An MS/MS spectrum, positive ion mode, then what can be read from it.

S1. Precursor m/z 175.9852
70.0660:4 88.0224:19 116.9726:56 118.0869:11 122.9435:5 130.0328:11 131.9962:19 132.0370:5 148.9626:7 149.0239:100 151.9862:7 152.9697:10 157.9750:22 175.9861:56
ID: Likely inorganic or metal-containing ion. A better scan would help confirm this. Retention 1827 s.

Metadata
Source: Avena barbata
Acquired on: Q Exactive
Preparation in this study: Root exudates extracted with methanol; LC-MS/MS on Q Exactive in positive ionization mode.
Extract: methanol
Time: 3 weeks
Material: root exudate
Setting: hydroponic culture
Method: positive mode, MS/MS, Q Exactive
Title: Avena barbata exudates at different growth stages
Tags: Plant exudates, LCMS, Avena
